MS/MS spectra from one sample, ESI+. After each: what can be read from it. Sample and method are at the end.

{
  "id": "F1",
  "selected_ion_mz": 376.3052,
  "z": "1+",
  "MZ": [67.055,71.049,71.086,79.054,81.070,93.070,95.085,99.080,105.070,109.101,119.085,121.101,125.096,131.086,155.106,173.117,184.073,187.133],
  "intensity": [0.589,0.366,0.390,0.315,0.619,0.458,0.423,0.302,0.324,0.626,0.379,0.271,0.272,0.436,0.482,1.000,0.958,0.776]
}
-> Low-mass fragments fit 173.117 C9H17O3+, 155.106 C9H15O2+, 131.086 C10H11+, 125.096 C8H13O+, 121.101 C9H13+, 119.085 C9H11+, 109.101 C8H13+, 105.070 C8H9+, 99.080 C6H11O+, 95.085 C7H11+, 93.070 C7H9+, 81.070 C6H9+, 79.054 C6H7+, 71.086 C5H11+, 71.049 C4H7O+, 67.055 C5H7+. Retention time: 5.8 min.

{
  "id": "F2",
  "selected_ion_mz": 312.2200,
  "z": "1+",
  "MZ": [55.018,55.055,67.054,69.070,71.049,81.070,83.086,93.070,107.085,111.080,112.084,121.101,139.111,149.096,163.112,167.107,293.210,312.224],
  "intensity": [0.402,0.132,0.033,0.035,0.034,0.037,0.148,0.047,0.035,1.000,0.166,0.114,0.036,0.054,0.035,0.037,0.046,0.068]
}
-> Low-mass fragments fit 121.101 C9H13+, 111.080 C7H11O+, 83.086 C6H11+, 55.055 C4H7+, 55.018 C3H3O+. Retention time: 5.8 min.

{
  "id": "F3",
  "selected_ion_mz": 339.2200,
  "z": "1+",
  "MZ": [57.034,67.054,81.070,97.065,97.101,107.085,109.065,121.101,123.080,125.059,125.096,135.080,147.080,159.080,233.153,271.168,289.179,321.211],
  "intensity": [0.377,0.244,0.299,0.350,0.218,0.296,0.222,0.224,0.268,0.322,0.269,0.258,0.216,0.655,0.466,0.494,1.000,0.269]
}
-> Low-mass fragments fit 135.080 C9H11O+, 125.096 C8H13O+, 125.059 C7H9O2+, 123.080 C8H11O+, 121.101 C9H13+, 109.065 C7H9O+, 107.085 C8H11+, 97.101 C7H13+, 97.065 C6H9O+, 81.070 C6H9+, 67.054 C5H7+, 57.034 C3H5O+. Retention time: 5.8 min.

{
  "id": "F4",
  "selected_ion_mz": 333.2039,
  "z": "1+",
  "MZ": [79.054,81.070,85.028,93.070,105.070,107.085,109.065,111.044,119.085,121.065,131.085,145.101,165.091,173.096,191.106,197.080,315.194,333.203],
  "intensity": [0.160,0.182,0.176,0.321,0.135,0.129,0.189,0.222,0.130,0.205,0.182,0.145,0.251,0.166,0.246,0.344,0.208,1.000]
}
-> Tentative composition C18H30NaO4+. This ion alone may not settle the call. Retention time: 5.8 min.
Assigned peaks: 79.054 = C6H7+; 81.070 = C6H9+; 85.028 = C4H5O2+; 93.070 = C7H9+; 105.070 = C8H9+; 107.085 = C8H11+; 109.065 = C7H9O+; 111.044 = C6H7O2+; 119.085 = C9H11+; 121.065 = C8H9O+; 131.085 = C10H11+; 145.101 = C11H13+; 165.091 = C10H13O2+; 173.096 = C12H13O+; 191.106 = C12H15O2+; 197.080 = C10H13O4+; 333.203 = C18H30NaO4+ precursor

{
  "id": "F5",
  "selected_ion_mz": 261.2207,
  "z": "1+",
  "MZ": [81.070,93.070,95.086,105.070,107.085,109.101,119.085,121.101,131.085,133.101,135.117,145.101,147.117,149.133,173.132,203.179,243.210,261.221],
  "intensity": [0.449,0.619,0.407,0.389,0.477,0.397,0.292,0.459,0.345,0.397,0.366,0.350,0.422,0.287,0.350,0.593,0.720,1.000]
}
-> Tentatively the lipid FA 18:3 (C18H30O2, [M+H-H2O]+). Retention time: 5.9 min.
Assigned peaks: 81.070 = C6H9+; 93.070 = C7H9+; 95.086 = C7H11+; 105.070 = C8H9+; 107.085 = C8H11+; 109.101 = C8H13+; 119.085 = C9H11+; 121.101 = C9H13+; 131.085 = C10H11+; 133.101 = C10H13+; 135.117 = C10H15+; 145.101 = C11H13+; 147.117 = C11H15+; 149.133 = C11H17+; 173.132 = C13H17+ (C5H12O lost); 203.179 = C15H23+ (C3H6O lost); 243.210 = C18H27+ (H2O lost); 261.221 = C18H29O+ precursor

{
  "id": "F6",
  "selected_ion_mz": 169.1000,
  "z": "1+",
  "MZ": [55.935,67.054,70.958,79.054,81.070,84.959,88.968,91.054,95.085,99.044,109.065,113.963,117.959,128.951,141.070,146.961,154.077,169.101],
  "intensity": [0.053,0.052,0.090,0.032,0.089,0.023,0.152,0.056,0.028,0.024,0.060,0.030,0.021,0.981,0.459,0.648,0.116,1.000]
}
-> Tentative composition C13H13+. May be an in-source fragment. Some main peaks are unassigned, so the spectrum may be mixed. Retention time: 5.9 min.

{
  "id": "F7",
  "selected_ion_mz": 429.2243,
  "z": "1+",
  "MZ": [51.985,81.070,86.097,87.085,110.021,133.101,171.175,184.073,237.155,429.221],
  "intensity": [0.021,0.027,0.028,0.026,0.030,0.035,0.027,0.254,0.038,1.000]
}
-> Low-mass fragments fit 133.101 C10H13+, 86.097 C5H12N+, 81.070 C6H9+. Retention time: 5.9 min.

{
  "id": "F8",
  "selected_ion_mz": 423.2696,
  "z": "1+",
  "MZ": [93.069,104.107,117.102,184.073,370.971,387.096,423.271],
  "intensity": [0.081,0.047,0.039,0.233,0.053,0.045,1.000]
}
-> Low-mass fragments fit 117.102 C5H13N2O+, 104.107 C5H14NO+, 93.069 C7H9+. Retention time: 5.9 min.

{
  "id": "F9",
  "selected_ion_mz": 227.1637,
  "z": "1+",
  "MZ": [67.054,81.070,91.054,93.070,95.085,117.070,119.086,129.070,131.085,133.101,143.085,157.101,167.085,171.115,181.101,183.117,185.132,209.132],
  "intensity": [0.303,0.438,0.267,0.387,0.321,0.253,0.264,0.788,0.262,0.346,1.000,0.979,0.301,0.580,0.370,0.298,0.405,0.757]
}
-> Tentative composition C13H23O3+. Retention time: 5.9 min.
Possible structures for C13H22O3 [M+H]+ (probability): CC(O)C=CC1C2(C)COC1(C)CC(O)C2 (10%); something else (90%)
Assigned peaks: 67.054 = C5H7+; 81.070 = C6H9+; 91.054 = C7H7+; 93.070 = C7H9+; 95.085 = C7H11+; 117.070 = C9H9+; 119.086 = C9H11+; 129.070 = C10H9+ (C3H14O3 lost); 131.085 = C10H11+ (C3H12O3 lost); 133.101 = C10H13+ (C3H10O3 lost); 143.085 = C11H11+ (C2H12O3 lost); 157.101 = C12H13+ (CH10O3 lost)

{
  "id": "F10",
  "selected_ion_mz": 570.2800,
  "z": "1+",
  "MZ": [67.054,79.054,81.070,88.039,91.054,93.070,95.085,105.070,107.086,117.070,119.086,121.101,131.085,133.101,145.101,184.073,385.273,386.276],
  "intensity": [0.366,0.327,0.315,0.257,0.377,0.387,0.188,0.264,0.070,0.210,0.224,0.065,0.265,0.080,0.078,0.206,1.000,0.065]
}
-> Probably LPS 22:6, C28H44NO9P, as [M+H]+. Retention time: 5.9 min.
Assigned peaks: 67.054 = C5H7+; 79.054 = C6H7+; 81.070 = C6H9+; 88.039 = C3H6NO2+; 91.054 = C7H7+; 93.070 = C7H9+; 95.085 = C7H11+; 105.070 = C8H9+; 107.086 = C8H11+; 117.070 = C9H9+; 119.086 = C9H11+; 121.101 = C9H13+; 131.085 = C10H11+; 133.101 = C10H13+; 145.101 = C11H13+; 184.073 = C5H15NO4P+; 385.273 = C25H37O3+

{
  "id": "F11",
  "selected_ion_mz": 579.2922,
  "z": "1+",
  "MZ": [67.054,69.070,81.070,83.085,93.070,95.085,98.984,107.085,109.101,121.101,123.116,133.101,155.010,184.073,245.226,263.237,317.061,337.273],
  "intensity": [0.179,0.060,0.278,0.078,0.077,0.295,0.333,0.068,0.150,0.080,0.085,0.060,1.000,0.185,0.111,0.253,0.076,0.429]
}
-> Tentative composition C27H48O11P+. Likely class: Glycerophospholipids. Retention time: 5.9 min.
Assigned peaks: 67.054 = C5H7+; 69.070 = C5H9+; 81.070 = C6H9+; 83.085 = C6H11+; 93.070 = C7H9+; 95.085 = C7H11+; 98.984 = H4O4P+; 107.085 = C8H11+; 109.101 = C8H13+; 121.101 = C9H13+; 123.116 = C9H15+; 133.101 = C10H13+; 155.010 = C3H8O5P+; 184.073 = C9H12O4+•; 245.226 = C18H29+; 263.237 = C18H31O+; 317.061 = C9H18O10P+; 337.273 = C21H37O3+

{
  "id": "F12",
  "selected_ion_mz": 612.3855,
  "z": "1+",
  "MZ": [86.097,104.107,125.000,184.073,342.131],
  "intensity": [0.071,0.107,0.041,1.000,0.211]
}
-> Low-mass fragments fit 104.107 C5H14NO+, 86.097 C5H12N+. Formula candidates: C34H55NNaO7+, score 0.29. Retention time: 5.9 min.

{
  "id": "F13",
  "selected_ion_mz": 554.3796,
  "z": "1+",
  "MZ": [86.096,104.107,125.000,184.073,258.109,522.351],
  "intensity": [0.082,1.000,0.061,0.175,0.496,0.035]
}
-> Tentatively the lipid LPC 19:0;O (C27H56NO8P, [M+H]+). Retention time: 5.9 min.
Assigned peaks: 86.096 = C5H12N+; 104.107 = C5H14NO+; 125.000 = C2H6O4P+; 184.073 = C5H15NO4P+; 258.109 = C8H21NO6P+

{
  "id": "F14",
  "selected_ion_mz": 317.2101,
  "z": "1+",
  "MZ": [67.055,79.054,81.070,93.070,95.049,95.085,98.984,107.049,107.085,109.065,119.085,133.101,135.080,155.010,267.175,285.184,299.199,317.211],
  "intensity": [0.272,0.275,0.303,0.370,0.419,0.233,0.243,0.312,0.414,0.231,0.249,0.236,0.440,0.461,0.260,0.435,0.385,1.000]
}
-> Ion formula C20H29O3+; adduct and structure open. Retention time: 6.0 min.
Assigned peaks: 67.055 = C5H7+; 79.054 = C6H7+; 81.070 = C6H9+; 93.070 = C7H9+; 95.049 = C6H7O+; 95.085 = C7H11+; 107.049 = C7H7O+; 107.085 = C8H11+; 109.065 = C7H9O+; 119.085 = C9H11+; 133.101 = C10H13+; 135.080 = C9H11O+; 267.175 = C19H23O+ (CH6O2 lost); 285.184 = C19H25O2+ (CH4O lost); 299.199 = C20H27O2+ (H2O lost); 317.211 = C20H29O3+ precursor

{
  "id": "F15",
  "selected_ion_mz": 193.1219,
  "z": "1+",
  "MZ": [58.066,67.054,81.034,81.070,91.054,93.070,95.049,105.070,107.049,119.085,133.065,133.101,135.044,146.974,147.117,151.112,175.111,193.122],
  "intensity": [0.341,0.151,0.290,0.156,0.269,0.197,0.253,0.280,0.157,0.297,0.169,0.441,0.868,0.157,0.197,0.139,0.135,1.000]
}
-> Tentatively Jasmonic acid, CCC=CCC1C(=O)CCC1CC(=O)O or a related isomer (C12H18O3, [M+H-H2O]+). Retention time: 6.0 min.
Possible structures for C12H18O3 [M+H-H2O]+ (probability): Jasmonic acid, CCC=CCC1C(=O)CCC1CC(=O)O (27%); something else (73%)
Assigned peaks: 67.054 = C5H7+; 81.034 = C5H5O+; 81.070 = C6H9+; 91.054 = C7H7+; 93.070 = C7H9+; 95.049 = C6H7O+ (C6H10O lost); 105.070 = C8H9+ (C4H8O2 lost); 107.049 = C7H7O+ (C5H10O lost); 119.085 = C9H11+ (C3H6O2 lost); 133.065 = C9H9O+ (C3H8O lost); 133.101 = C10H13+ (C2H4O2 lost); 135.044 = C8H7O2+ (C4H10 lost); 147.117 = C11H15+ (CH2O2 lost); 151.112 = C10H15O+ (C2H2O lost); 175.111 = C12H15O+ (H2O lost); 193.122 = C12H17O2+ precursor

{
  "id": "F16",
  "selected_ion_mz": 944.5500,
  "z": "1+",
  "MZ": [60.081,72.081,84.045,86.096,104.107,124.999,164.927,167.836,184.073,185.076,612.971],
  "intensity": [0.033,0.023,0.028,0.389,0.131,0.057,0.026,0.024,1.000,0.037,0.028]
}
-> Low-mass fragments fit 104.107 C5H14NO+, 86.096 C5H12N+. Retention time: 6.0 min.

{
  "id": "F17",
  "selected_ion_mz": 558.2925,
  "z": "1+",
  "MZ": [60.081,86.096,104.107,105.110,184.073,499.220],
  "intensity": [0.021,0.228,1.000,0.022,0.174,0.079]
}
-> Tentatively the lipid LPC 18:2 (C26H50NO7P, [M+K]+). This scan alone may not settle the call. Retention time: 6.0 min.
Assigned peaks: 86.096 = C5H12N+; 104.107 = C5H14NO+; 499.220 = C23H41KO7P+ (C3H9N lost)

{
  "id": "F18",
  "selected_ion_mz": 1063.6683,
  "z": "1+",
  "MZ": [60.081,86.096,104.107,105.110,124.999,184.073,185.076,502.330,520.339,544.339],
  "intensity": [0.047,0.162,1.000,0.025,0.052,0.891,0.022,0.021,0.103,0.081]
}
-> Low-mass fragments fit 104.107 C5H14NO+, 86.096 C5H12N+. Retention time: 6.0 min.

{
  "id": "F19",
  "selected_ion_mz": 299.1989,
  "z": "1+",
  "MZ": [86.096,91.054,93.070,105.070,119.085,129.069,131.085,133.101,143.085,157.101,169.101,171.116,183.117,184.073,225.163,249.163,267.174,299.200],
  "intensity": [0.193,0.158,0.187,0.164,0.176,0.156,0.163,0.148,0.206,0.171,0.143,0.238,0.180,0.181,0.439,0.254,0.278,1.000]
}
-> Precursor loses CH4O to 267.174. Low-mass fragments fit 171.116 C13H15+, 169.101 C13H13+, 157.101 C12H13+, 143.085 C11H11+, 133.101 C10H13+, 131.085 C10H11+, 129.069 C10H9+, 119.085 C9H11+, 105.070 C8H9+, 93.070 C7H9+, 91.054 C7H7+, 86.096 C5H12N+. Retention time: 6.0 min.

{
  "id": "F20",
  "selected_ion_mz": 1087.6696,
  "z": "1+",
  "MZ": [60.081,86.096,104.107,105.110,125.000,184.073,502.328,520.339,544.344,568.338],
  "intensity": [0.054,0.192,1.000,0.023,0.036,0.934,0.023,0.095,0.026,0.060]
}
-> Tentative composition C56H101N2O14P2+. Retention time: 6.0 min.
Assigned peaks: 60.081 = C3H10N+; 86.096 = C5H12N+; 104.107 = C5H14NO+; 184.073 = C5H15NO4P+

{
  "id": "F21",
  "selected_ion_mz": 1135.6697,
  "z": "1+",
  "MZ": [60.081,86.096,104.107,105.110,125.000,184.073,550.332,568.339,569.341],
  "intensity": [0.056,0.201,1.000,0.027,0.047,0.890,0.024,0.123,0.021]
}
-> Tentative composition C60H101N2O14P2+. Retention time: 6.0 min.
Assigned peaks: 60.081 = C3H10N+; 86.096 = C5H12N+; 104.107 = C5H14NO+; 125.000 = C2H6O4P+; 184.073 = C5H15NO4P+

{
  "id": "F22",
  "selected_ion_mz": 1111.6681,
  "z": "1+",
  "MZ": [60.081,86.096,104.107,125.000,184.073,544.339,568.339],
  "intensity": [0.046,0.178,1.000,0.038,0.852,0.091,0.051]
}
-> Low-mass fragments fit 104.107 C5H14NO+, 86.096 C5H12N+. Retention time: 6.1 min.

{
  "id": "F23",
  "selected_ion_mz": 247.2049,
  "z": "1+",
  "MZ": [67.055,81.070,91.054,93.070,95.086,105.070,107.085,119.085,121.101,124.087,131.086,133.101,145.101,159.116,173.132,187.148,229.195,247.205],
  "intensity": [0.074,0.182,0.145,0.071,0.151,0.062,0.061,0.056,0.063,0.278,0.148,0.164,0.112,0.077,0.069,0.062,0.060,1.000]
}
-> Ion formula C17H27O+; adduct and structure open. Retention time: 6.1 min.
Assigned peaks: 67.055 = C5H7+; 81.070 = C6H9+; 91.054 = C7H7+; 93.070 = C7H9+; 95.086 = C7H11+; 105.070 = C8H9+; 107.085 = C8H11+; 119.085 = C9H11+; 121.101 = C9H13+; 131.086 = C10H11+; 133.101 = C10H13+; 145.101 = C11H13+; 159.116 = C12H15+ (C5H12O lost); 173.132 = C13H17+ (C4H10O lost); 187.148 = C14H19+ (C3H8O lost); 229.195 = C17H25+ (H2O lost); 247.205 = C17H27O+ precursor

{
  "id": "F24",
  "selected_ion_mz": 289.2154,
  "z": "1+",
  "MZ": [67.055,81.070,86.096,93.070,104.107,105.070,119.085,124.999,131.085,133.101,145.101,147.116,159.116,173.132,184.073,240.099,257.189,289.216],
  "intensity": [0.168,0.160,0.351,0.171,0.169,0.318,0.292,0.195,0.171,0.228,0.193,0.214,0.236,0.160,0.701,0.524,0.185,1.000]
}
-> Precursor loses CH4O to 257.189. Low-mass fragments fit 173.132 C13H17+, 159.116 C12H15+, 147.116 C11H15+, 145.101 C11H13+, 133.101 C10H13+, 131.085 C10H11+, 119.085 C9H11+, 105.070 C8H9+, 93.070 C7H9+, 86.096 C5H12N+, 81.070 C6H9+, 67.055 C5H7+. Retention time: 6.1 min.

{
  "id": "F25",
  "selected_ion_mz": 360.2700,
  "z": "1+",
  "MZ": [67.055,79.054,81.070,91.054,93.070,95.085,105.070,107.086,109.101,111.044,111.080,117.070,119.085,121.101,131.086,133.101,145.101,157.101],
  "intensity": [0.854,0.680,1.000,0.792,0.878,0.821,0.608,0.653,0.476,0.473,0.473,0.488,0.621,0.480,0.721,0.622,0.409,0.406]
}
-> Low-mass fragments fit 157.101 C12H13+, 145.101 C11H13+, 133.101 C10H13+, 131.086 C10H11+, 121.101 C9H13+, 119.085 C9H11+, 117.070 C9H9+, 111.080 C7H11O+, 111.044 C6H7O2+, 109.101 C8H13+, 107.086 C8H11+, 105.070 C8H9+, 95.085 C7H11+, 93.070 C7H9+, 91.054 C7H7+, 81.070 C6H9+, 79.054 C6H7+, 67.055 C5H7+. Retention time: 6.1 min.

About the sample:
Organism or sample type: Mus musculus
MS platform: Q Exactive
Preparation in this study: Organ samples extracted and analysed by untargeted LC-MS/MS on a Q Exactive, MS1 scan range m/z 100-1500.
Material: heart
Sex: female
Project: ABX 3D Mouse Plates 22-28
